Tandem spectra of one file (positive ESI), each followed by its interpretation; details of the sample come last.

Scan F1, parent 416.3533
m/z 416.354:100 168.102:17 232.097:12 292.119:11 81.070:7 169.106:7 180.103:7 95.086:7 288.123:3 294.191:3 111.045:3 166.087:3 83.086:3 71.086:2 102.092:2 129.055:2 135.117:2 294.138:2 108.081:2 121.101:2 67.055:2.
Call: Small ions: 168.102 C9H14NO2+, 166.087 C9H12NO2+, 135.117 C10H15+, 129.055 C6H9O3+, 121.101 C9H13+, 111.045 C6H7O2+, 108.081 C7H10N+, 102.092 C5H12NO+, 95.086 C7H11+, 83.086 C6H11+, 81.070 C6H9+, 71.086 C5H11+, 67.055 C5H7+. Formula: undetermined. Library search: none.

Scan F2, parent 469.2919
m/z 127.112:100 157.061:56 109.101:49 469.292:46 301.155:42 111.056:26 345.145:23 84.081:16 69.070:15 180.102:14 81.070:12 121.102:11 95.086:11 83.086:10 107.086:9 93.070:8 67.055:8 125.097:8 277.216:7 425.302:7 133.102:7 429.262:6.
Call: Small ions: 157.061 C6H9N2O3+, 133.102 C10H13+, 127.112 C8H15O+, 125.097 C8H13O+, 121.102 C9H13+, 111.056 C5H7N2O+, 109.101 C8H13+, 107.086 C8H11+, 95.086 C7H11+, 93.070 C7H9+, 84.081 C5H10N+, 83.086 C6H11+, 81.070 C6H9+, 69.070 C5H9+, 67.055 C5H7+. Formula: undetermined. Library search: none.

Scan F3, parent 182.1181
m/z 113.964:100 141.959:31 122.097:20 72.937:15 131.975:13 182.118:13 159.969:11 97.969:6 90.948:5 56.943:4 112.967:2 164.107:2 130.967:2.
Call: Best ion formula, uncertain: C10H16NO2+. The call may need more than this one scan. Some main peaks are unassigned, so the spectrum may be mixed.

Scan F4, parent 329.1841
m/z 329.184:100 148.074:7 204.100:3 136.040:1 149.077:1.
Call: Best ion formula, uncertain: C17H26N2NaO3+. (p = 0.53).
Fragment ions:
136.040 C7H6NO2+
148.074 C7H11NNaO+
204.100 C10H15NNaO2+
329.184 C17H26N2NaO3+ precursor

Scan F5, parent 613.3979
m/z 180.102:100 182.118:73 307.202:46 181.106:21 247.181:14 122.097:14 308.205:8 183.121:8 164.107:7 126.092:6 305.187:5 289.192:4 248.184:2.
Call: Small ions: 164.107 C10H14NO+, 126.092 C7H12NO+, 122.097 C8H12N+. Formula: undetermined. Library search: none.

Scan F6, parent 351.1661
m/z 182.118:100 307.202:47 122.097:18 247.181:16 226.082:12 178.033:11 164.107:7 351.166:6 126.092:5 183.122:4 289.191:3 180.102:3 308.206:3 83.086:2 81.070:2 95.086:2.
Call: Small ions: 164.107 C10H14NO+, 122.097 C8H12N+. Formula: undetermined. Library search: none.

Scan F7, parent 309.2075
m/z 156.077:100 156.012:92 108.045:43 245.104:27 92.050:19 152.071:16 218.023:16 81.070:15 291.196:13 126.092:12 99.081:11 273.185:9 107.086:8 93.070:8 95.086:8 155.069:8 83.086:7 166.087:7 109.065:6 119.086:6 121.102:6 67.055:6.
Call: Small ions: 121.102 C9H13+, 119.086 C9H11+, 109.065 C7H9O+, 108.045 C6H6NO+, 107.086 C8H11+, 99.081 C6H11O+, 95.086 C7H11+, 93.070 C7H9+, 92.050 C6H6N+, 83.086 C6H11+, 81.070 C6H9+, 67.055 C5H7+. Formula: undetermined. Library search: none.

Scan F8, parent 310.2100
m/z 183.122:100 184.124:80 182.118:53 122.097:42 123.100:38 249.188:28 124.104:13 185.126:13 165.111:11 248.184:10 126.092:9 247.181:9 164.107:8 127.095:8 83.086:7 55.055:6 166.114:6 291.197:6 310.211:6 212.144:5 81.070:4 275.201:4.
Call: Small ions: 126.092 C7H12NO+, 83.086 C6H11+, 55.055 C4H7+. Formula: undetermined. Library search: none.
